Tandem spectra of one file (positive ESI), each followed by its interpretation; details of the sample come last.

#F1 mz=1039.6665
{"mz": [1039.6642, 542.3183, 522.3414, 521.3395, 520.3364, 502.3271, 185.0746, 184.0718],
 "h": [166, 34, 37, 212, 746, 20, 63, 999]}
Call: Tentatively the lipid LPC 18:2 (C26H50NO7P, [2M+H]+). Another ion of the same compound would help confirm this. It comes off at 6.7 min.

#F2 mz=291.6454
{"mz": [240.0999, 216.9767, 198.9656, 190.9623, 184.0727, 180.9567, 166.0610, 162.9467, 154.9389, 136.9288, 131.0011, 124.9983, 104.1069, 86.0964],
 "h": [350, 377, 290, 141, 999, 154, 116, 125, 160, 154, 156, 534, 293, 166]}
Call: Fragments with one fitting formula: 86.0964 C5H12N+. It comes off at 6.8 min.

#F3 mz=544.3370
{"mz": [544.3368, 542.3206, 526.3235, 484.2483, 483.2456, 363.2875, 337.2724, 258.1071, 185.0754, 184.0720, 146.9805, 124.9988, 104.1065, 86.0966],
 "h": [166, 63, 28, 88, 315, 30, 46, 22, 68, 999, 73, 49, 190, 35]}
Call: Tentatively the lipid LPC 20:4 (C28H50NO7P, [M+H]+). It comes off at 6.8 min.
Annotated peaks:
104.1065 C5H14NO+
124.9988 C2H6O4P+
337.2724 C21H37O3+
544.3368 precursor

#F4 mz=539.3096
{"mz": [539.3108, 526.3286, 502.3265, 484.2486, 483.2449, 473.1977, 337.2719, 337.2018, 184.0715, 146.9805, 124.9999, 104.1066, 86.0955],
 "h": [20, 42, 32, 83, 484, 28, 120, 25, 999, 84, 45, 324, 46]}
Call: Precursor loses C4H8 to 483.2449. Fragments with one fitting formula: 104.1066 C5H14NO+. Possible markers: 104.1066 (choline). It comes off at 6.8 min.

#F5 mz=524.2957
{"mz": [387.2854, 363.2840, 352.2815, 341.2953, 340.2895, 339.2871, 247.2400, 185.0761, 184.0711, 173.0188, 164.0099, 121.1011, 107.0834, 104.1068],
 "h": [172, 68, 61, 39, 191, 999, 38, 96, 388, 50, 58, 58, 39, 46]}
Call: Tentatively the lipid LPS 18:1 (C24H46NO9P, [M+H]+). It comes off at 6.9 min.
Annotated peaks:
104.1068 C5H14NO+
121.1011 C9H13+
164.0099 C4H7NO4P+
339.2871 C21H39O3+
352.2815 C21H38NO3+

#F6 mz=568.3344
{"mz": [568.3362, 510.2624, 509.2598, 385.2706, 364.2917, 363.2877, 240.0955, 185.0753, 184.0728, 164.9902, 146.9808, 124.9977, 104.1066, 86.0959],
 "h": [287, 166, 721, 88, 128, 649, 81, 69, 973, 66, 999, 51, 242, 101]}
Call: Ion formula probably C28H52NNaO7P+. Class: Glycerophospholipids. It comes off at 7.0 min.
Annotated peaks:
86.0959 C5H12N+
104.1066 C5H14NO+
146.9808 C2H5NaO4P+
509.2598 C25H43NaO7P+ (loss of C3H9N)
568.3362 precursor

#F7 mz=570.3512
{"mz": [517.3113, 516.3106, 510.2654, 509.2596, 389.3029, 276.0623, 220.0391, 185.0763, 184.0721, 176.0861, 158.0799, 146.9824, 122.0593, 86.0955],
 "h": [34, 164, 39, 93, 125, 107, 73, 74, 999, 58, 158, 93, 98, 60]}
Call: Likely formula C30H52NO7P ([M+H]+, ion C30H53NO7P+). Class: Glycerophospholipids. This scan alone may not settle the call. It comes off at 7.1 min.
Annotated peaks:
86.0955 C5H12N+
122.0593 C7H8NO+
146.9824 C4H4O4P+
158.0799 C7H12NO3+
389.3029 C25H41O3+
516.3106 C26H47NO7P+ (loss of C4H6)

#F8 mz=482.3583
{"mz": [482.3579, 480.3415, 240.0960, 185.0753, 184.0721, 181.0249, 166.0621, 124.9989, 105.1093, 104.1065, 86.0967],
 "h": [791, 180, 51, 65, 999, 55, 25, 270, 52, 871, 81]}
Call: Likely the lipid LPC O-16:0 (C24H52NO6P, [M+H]+). It comes off at 7.2 min.
Annotated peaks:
86.0967 C5H12N+
104.1065 C5H14NO+
124.9989 C2H6O4P+
181.0249 C5H10O5P+
482.3579 precursor

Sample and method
Source given for the study: food metagenome
MS platform: maXis
Study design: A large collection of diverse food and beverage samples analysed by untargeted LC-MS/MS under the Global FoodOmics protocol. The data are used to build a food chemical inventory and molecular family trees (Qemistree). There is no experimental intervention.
This injection: material: chuck
Dataset: GFOP - subsets - Qemistree
Accession: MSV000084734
